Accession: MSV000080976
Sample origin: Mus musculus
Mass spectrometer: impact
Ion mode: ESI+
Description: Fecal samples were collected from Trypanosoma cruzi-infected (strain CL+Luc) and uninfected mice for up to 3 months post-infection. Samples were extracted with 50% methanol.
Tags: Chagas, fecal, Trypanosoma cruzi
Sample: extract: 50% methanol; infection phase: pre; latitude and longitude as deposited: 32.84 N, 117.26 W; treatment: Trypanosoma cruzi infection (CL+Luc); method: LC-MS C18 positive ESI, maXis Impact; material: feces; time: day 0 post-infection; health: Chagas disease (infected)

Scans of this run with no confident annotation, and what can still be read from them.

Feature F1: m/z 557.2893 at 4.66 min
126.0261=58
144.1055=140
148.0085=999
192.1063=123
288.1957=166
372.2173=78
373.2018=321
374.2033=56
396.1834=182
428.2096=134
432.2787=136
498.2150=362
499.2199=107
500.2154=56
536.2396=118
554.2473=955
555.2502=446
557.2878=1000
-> C25H46N2NaO8S+; most likely C25H46N2O8S as [M+Na]+. No structure assigned. This ion alone may not settle the call. (p = 0.74).
Annotated peaks: 148.0085: C5H5N2NaS+•; 192.1063: C8H18NO2S+; 288.1957: C16H27NNaO2+; 396.1834: C18H31NNaO5S+ (loss of C7H15NO3); 428.2096: C19H35NNaO6S+ (loss of C6H11NO2); 498.2150: C22H37NNaO8S+ (loss of C3H9N); 557.2878: precursor

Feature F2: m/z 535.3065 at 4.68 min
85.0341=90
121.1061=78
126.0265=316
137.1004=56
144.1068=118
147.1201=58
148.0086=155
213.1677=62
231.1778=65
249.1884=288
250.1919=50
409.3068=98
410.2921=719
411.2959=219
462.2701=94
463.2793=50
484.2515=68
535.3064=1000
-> Ion formula probably C25H47N2O8S+. (p = 0.64).
Candidates for C25H46N2O8S [M+H]+, with the chance of each: C[N+](C)(C)CC(CC(=O)[O-])OC(=O)CCCCCCCC=CCCCCCC(=O)NCCS(=O)(=O)O (in silico) (0.22); none of these (0.78)
Annotated peaks: 213.1677: C13H25S+; 231.1778: C13H27OS+; 249.1884: C13H29O2S+; 409.3068: C23H41N2O4+ (loss of C2H6O4S); 410.2921: C23H40NO5+ (loss of C2H7NO3S); 535.3064: precursor

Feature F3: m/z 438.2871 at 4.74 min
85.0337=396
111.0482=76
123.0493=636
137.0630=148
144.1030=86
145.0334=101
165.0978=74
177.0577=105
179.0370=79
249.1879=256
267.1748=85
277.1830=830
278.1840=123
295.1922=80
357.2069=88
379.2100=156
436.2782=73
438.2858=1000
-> Ion formula probably C24H40NO6+. This scan alone may not settle the call.

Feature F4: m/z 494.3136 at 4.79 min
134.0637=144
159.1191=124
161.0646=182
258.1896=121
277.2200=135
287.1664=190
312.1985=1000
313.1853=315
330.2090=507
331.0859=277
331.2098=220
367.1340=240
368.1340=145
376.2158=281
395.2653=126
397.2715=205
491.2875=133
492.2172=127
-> Ion formula probably C27H44NO7+. This spectrum alone may not be enough to confirm it.

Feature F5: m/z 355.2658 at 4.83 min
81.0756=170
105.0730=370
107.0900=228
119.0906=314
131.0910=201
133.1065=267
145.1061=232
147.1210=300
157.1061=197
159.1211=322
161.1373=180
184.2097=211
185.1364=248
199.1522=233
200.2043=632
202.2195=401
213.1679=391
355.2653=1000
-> The ion is C24H35O2+. This scan alone may not settle the call. Some main peaks are unassigned, so the spectrum may be mixed.

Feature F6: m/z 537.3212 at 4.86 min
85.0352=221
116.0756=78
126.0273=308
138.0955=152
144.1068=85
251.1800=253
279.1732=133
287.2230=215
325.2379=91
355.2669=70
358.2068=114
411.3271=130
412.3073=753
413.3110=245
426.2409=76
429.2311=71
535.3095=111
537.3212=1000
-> C25H49N2O8S+; most likely C25H48N2O8S as [M+H]+. No structure assigned. This scan alone may not settle the call. (p = 0.88).
Candidates for C25H48N2O8S [M+H]+, with the chance of each: C[N+](C)(C)CC(CC(=O)[O-])OC(=O)CCCCCCCCCCCCCCC(=O)NCCS(=O)(=O)O (in silico) (0.18); none of these (0.82)
Annotated peaks: 279.1732: C15H23N2O3+; 287.2230: C16H31O4+; 325.2379: C19H33O4+; 358.2068: C18H32NO4S+ (loss of C7H17NO4); 412.3073: C23H42NO5+ (loss of C2H7NO3S); 537.3212: precursor

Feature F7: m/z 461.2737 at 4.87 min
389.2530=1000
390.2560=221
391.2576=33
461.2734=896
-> C21H42NaO9+; most likely C21H42O9 as [M+Na]+. No structure assigned. (p = 0.78).
Candidates for C21H42O9 [M+Na]+, with the chance of each: CC(O)COC(C)COC(C)COC(C)COC(C)COC(C)COCCC(=O)O (0.24); CC(O)COC(C)COC(C)COC(C)COC(C)COC(C)COC(C)C(=O)O (in silico) (0.11); none of these (0.65)
Annotated peaks: 389.2530: C18H38NaO7+ (loss of C3H4O2); 461.2734: precursor

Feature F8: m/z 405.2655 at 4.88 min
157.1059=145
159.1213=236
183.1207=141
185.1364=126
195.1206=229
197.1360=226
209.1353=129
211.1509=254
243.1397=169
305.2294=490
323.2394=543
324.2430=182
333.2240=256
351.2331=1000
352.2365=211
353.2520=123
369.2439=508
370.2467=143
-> The ion is C24H37O5+. This scan alone may not settle the call. (p = 0.98).
Annotated peaks: 243.1397: C16H19O2+ (loss of C8H18O3); 305.2294: C23H29+ (loss of CH8O5); 323.2394: C23H31O+ (loss of CH6O4); 333.2240: C24H29O+ (loss of H8O4); 351.2331: C24H31O2+ (loss of 3 H2O); 369.2439: C24H33O3+ (loss of 2 H2O)

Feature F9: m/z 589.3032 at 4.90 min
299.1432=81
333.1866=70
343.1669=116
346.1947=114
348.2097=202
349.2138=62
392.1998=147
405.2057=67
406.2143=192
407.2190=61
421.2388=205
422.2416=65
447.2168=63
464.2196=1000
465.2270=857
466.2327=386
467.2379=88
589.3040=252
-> C33H41N4O6+; most likely C33H40N4O6 as [M+H]+. No structure assigned. (p = 0.87).
Candidates for C33H40N4O6 [M+H]+, with the chance of each: CC=C1C(=CC2=NC(=Cc3[nH]c(CC4NC(=O)C(CC)=C4C)c(C)c3CCC(=O)O)C(CCC(=O)O)=C2C)NC(=O)C1C (in silico) (0.13); none of these (0.87)
Annotated peaks: 333.1866: C23H25O2+; 343.1669: C19H23N2O4+; 348.2097: C22H26N3O+; 392.1998: C23H26N3O3+ (loss of C10H15NO3); 405.2057: C21H29N2O6+ (loss of C12H12N2); 406.2143: C24H28N3O3+ (loss of C9H13NO3); 421.2388: C27H33O4+ (loss of C6H8N4O2); 464.2196: C26H30N3O5+ (loss of C7H11NO); 465.2270: C26H31N3O5+•; 589.3040: precursor

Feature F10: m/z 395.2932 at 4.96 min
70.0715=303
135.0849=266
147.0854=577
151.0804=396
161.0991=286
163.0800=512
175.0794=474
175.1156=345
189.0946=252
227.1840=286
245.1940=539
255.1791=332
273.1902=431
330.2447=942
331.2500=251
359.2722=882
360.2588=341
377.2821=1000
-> Ion formula probably C22H39N2O4+. This scan alone may not settle the call. Some main peaks are unassigned, so the spectrum may be mixed.

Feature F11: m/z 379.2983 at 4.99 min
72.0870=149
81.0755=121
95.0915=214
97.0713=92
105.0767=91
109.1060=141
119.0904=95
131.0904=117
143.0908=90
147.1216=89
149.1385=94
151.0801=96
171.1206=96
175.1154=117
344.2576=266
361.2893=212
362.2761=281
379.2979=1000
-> Ion formula probably C22H39N2O3+. This scan alone may not settle the call.

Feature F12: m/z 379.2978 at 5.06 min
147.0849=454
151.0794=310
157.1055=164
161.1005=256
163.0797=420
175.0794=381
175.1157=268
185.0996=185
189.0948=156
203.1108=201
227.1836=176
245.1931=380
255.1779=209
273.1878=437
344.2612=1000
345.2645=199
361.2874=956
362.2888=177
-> Ion formula probably C22H39N2O3+. This scan alone may not settle the call. Some main peaks are unassigned, so the spectrum may be mixed.

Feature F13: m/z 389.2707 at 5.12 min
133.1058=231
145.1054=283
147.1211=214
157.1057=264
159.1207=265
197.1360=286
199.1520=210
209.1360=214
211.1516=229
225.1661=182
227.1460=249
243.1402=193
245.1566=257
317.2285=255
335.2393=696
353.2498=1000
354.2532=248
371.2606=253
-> The ion is C24H37O4+. This scan alone may not settle the call. Some main peaks are unassigned, so the spectrum may be mixed.

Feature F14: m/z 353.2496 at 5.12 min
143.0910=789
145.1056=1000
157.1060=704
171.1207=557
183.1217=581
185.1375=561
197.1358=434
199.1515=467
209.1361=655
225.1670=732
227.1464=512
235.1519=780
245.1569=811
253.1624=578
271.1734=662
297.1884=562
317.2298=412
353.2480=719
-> Ion formula probably C24H33O2+. This scan alone may not settle the call. Some main peaks are unassigned, so the spectrum may be mixed.

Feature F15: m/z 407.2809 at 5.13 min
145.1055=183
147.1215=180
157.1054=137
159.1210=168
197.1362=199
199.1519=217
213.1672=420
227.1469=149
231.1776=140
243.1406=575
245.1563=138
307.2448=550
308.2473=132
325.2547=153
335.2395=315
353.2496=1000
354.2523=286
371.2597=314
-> The ion is C24H39O5+. This scan alone may not settle the call.

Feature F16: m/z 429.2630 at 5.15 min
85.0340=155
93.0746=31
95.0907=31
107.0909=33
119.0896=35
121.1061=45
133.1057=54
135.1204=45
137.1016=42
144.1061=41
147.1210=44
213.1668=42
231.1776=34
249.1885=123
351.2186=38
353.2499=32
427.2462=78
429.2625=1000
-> C24H38NaO5+; most likely C24H38O5 as [M+Na]+. No structure assigned.

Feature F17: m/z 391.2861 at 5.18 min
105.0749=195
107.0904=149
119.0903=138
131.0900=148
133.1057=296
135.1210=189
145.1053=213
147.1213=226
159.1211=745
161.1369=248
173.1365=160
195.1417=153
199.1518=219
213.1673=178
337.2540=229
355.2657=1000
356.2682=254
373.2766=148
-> The ion is C24H39O4+. This scan alone may not settle the call. Some main peaks are unassigned, so the spectrum may be mixed.

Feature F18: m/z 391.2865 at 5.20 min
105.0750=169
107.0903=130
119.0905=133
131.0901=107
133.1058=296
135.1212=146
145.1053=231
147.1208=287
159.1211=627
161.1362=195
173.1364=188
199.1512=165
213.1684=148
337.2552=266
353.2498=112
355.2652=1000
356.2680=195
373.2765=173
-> The ion is C24H39O4+. This scan alone may not settle the call. Some main peaks are unassigned, so the spectrum may be mixed.

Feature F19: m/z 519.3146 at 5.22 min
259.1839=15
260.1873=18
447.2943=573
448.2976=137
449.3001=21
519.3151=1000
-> Ion formula probably C24H48NaO10+. This ion alone may not settle the call. (p = 0.57).
Annotated peaks: 447.2943: C21H44NaO8+ (loss of C3H4O2); 519.3151: precursor

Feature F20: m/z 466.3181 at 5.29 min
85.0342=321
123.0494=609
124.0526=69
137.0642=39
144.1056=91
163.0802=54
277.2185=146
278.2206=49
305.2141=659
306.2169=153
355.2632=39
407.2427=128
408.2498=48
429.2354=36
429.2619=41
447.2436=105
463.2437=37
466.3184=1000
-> The ion is C26H44NO6+.

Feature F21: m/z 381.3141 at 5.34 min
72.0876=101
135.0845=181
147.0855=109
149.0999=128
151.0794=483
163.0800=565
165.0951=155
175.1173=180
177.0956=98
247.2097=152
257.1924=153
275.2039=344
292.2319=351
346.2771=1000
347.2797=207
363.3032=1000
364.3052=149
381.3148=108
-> Ion formula probably C22H41N2O3+. This scan alone may not settle the call. Some main peaks are unassigned, so the spectrum may be mixed.

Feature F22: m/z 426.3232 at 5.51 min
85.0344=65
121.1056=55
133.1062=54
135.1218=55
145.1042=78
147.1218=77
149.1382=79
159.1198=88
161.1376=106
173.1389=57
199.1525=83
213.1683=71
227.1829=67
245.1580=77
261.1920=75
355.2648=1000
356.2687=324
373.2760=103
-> [M+NH4]+ of C24H40O5; probably cholic acid, CC(CCC(=O)O)C1CCC2C3C(O)CC4CC(O)CCC4(C)C3CC(O)C12C or a near isomer. Class: Steroids and steroid derivatives. This scan alone may not settle the call. (p = 0.72).
Candidates for C24H40O5 [M+NH4]+, with the chance of each: cholic acid, CC(CCC(=O)O)C1CCC2C3C(O)CC4CC(O)CCC4(C)C3CC(O)C12C (0.10); 1,3,12-Trihydroxycholan-24-oic acid, CC(CCC(=O)O)C1CCC2C3CCC4CC(O)CC(O)C4(C)C3CC(O)C12C (0.05); CC(CCC(=O)O)C1CC(O)C2C3CCC4CC(O)CCC4(C)C3C(O)CC12C (0.03); none of these (0.82)
Annotated peaks: 355.2648: C24H35O2+ (loss of H9NO3); 373.2760: C24H37O3+ (loss of 2 H2O + NH3)

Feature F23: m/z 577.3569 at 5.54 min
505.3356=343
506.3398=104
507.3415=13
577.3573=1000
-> C27H54NaO11+; most likely C27H54O11 as [M+Na]+. No structure assigned. This ion alone may not settle the call. (p = 0.77).
Annotated peaks: 505.3356: C24H50NaO9+ (loss of C3H4O2); 577.3573: precursor

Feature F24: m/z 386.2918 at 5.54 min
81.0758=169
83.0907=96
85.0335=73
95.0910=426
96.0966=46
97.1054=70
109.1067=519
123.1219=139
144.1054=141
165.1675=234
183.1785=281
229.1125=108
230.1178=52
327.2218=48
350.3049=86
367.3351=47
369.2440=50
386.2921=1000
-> The ion is C21H40NO5+. This scan alone may not settle the call. Some main peaks are unassigned, so the spectrum may be mixed.

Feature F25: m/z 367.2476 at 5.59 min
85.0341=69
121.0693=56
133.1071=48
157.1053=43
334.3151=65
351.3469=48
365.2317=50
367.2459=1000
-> Ion formula probably C19H36NaO5+. This ion alone may not settle the call.
